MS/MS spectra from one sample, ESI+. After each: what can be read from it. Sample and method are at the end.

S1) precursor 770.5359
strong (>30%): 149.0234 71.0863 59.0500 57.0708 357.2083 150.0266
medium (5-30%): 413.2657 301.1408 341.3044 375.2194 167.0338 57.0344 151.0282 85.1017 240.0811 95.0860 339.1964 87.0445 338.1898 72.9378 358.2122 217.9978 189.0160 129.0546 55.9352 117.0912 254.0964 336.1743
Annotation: By mass alone: 117.0912 C6H13O2+, 95.0860 C7H11+, 87.0445 C4H7O2+, 85.1017 C6H13+, 71.0863 C5H11+, 59.0500 C3H7O+, 57.0708 C4H9+, 57.0344 C3H5O+. Retention time: 2596 s.

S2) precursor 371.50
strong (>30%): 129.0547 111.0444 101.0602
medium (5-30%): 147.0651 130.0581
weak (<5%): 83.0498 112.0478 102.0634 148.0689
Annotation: By mass alone: 111.0444 C6H7O2+, 101.0602 C5H9O2+. Retention time: 2593 s.

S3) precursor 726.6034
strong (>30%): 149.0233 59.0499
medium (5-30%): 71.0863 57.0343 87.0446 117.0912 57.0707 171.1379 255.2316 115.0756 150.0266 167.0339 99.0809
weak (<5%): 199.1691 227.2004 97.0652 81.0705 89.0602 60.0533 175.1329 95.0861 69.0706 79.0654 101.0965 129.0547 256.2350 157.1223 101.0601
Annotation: By mass alone: 117.0912 C6H13O2+, 115.0756 C6H11O2+, 99.0809 C6H11O+, 87.0446 C4H7O2+, 71.0863 C5H11+, 59.0499 C3H7O+, 57.0707 C4H9+, 57.0343 C3H5O+. Retention time: 2592 s.

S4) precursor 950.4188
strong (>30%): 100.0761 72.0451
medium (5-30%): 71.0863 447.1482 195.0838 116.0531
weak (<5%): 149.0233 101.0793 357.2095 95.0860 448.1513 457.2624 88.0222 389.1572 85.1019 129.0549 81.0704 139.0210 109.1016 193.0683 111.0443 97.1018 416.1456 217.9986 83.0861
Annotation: By mass alone: 100.0761 C5H10NO+, 72.0451 C3H6NO+, 71.0863 C5H11+. Retention time: 2588 s.

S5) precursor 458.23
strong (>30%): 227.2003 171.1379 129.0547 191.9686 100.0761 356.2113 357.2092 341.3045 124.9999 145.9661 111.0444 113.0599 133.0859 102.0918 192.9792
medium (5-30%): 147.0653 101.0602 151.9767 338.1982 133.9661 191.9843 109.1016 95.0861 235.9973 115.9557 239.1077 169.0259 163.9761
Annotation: By mass alone: 113.0599 C6H9O2+, 111.0444 C6H7O2+, 109.1016 C8H13+, 102.0918 C5H12NO+, 101.0602 C5H9O2+, 100.0761 C5H10NO+, 95.0861 C7H11+. Retention time: 2592 s.

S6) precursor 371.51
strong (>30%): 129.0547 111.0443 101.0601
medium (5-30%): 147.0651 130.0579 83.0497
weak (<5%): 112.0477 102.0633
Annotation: By mass alone: 111.0443 C6H7O2+, 101.0601 C5H9O2+, 83.0497 C5H7O+. Retention time: 2591 s.

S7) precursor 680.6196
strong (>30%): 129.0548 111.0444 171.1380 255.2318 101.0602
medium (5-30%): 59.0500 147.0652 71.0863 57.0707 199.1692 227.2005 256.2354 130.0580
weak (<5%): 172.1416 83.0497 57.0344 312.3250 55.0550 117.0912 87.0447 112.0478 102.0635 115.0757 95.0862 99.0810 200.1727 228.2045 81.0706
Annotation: By mass alone: 111.0444 C6H7O2+, 101.0602 C5H9O2+, 71.0863 C5H11+, 59.0500 C3H7O+, 57.0707 C4H9+. Retention time: 2598 s.

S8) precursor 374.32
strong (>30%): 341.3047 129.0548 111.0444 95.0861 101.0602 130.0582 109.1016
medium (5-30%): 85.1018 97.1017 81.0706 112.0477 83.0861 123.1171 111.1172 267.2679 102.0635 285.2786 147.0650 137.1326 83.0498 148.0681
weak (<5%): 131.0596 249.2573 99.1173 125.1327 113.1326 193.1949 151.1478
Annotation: By mass alone: 137.1326 C10H17+, 123.1171 C9H15+, 111.1172 C8H15+, 111.0444 C6H7O2+, 109.1016 C8H13+, 101.0602 C5H9O2+, 97.1017 C7H13+, 95.0861 C7H11+, 85.1018 C6H13+, 83.0861 C6H11+, 83.0498 C5H7O+, 81.0706 C6H9+. Retention time: 2600 s.

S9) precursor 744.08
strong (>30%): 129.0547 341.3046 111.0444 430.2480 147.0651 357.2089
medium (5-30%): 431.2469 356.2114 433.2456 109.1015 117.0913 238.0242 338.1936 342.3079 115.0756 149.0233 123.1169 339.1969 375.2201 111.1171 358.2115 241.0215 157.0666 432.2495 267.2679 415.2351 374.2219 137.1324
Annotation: By mass alone: 123.1169 C9H15+, 117.0913 C6H13O2+, 115.0756 C6H11O2+, 111.1171 C8H15+, 111.0444 C6H7O2+, 109.1015 C8H13+. Retention time: 2592 s.

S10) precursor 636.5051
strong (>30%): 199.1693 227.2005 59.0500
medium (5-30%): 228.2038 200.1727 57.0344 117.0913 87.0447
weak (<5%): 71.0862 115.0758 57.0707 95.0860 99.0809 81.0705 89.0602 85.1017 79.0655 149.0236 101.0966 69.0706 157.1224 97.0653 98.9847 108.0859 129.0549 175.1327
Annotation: By mass alone: 117.0913 C6H13O2+, 87.0447 C4H7O2+, 59.0500 C3H7O+, 57.0344 C3H5O+. Retention time: 2598 s.

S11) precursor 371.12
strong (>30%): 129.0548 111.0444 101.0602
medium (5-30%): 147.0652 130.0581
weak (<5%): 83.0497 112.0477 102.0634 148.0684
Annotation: By mass alone: 111.0444 C6H7O2+, 101.0602 C5H9O2+. Retention time: 2593 s.

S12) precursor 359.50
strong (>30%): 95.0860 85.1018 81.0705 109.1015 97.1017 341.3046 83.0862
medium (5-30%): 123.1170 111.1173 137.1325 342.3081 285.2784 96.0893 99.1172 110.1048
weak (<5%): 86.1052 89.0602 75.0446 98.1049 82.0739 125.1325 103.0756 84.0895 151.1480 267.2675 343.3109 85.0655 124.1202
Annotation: By mass alone: 123.1170 C9H15+, 111.1173 C8H15+, 109.1015 C8H13+, 99.1172 C7H15+, 97.1017 C7H13+, 95.0860 C7H11+, 85.1018 C6H13+, 83.0862 C6H11+, 81.0705 C6H9+. Retention time: 2597 s.

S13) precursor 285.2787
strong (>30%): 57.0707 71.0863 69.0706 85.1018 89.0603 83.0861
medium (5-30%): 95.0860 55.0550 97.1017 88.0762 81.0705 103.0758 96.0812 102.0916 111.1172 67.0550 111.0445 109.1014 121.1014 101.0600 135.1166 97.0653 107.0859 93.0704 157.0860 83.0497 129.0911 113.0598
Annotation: By mass alone: 111.1172 C8H15+, 103.0758 C5H11O2+, 101.0600 C5H9O2+, 97.1017 C7H13+, 89.0603 C4H9O2+, 85.1018 C6H13+, 83.0861 C6H11+, 83.0497 C5H7O+, 81.0705 C6H9+, 71.0863 C5H11+, 69.0706 C5H9+, 67.0550 C5H7+, 57.0707 C4H9+, 55.0550 C4H7+. Often a marker: 89.0603 (polyethylene glycol unit); isomers are possible. Retention time: 2594 s.

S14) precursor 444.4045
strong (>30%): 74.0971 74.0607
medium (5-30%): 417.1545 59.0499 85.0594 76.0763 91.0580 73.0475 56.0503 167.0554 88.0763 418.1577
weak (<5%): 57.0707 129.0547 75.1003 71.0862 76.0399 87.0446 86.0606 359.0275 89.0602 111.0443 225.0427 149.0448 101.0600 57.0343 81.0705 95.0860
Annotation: By mass alone: 88.0763 C4H10NO+, 76.0763 C3H10NO+, 74.0971 C4H12N+, 74.0607 C3H8NO+, 59.0499 C3H7O+, 56.0503 C3H6N+. Retention time: 2594 s.

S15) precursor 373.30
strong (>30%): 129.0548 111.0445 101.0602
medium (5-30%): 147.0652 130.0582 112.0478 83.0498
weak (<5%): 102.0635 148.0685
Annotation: By mass alone: 111.0445 C6H7O2+, 101.0602 C5H9O2+, 83.0498 C5H7O+. Retention time: 2599 s.

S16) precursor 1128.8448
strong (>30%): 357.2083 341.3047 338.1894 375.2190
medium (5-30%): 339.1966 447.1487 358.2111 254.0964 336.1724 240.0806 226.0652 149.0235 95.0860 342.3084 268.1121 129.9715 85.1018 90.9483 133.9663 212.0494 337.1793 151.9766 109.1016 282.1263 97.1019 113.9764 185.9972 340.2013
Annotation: By mass alone: 109.1016 C8H13+, 97.1019 C7H13+, 95.0860 C7H11+, 85.1018 C6H13+. Retention time: 2587 s.

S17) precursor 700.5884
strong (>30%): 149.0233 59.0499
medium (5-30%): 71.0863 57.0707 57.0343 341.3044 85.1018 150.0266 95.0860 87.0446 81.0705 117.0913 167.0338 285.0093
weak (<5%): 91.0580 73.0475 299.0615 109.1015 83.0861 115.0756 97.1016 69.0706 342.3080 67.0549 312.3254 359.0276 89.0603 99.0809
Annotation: By mass alone: 117.0913 C6H13O2+, 95.0860 C7H11+, 87.0446 C4H7O2+, 85.1018 C6H13+, 81.0705 C6H9+, 71.0863 C5H11+, 59.0499 C3H7O+, 57.0707 C4H9+, 57.0343 C3H5O+. Retention time: 2589 s.

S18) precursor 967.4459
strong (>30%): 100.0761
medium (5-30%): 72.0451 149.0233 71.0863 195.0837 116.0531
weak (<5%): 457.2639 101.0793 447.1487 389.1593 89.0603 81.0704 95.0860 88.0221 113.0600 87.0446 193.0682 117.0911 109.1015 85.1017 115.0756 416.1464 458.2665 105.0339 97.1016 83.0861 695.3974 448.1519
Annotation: By mass alone: 100.0761 C5H10NO+, 72.0451 C3H6NO+, 71.0863 C5H11+. Retention time: 2589 s.

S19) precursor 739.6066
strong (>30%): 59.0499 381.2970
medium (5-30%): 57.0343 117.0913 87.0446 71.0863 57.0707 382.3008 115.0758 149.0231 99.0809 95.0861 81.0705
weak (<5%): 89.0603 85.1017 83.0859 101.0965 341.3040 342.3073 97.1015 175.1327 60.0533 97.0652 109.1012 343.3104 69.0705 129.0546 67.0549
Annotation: By mass alone: 117.0913 C6H13O2+, 115.0758 C6H11O2+, 99.0809 C6H11O+, 95.0861 C7H11+, 87.0446 C4H7O2+, 81.0705 C6H9+, 71.0863 C5H11+, 59.0499 C3H7O+, 57.0707 C4H9+, 57.0343 C3H5O+. Retention time: 2596 s.

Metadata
Sample origin: Theonella swinhoei
MS platform: Q Exactive
Preparation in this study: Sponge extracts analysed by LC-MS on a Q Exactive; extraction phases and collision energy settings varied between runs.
Dataset: Theonella swinhoei (white chemotype)
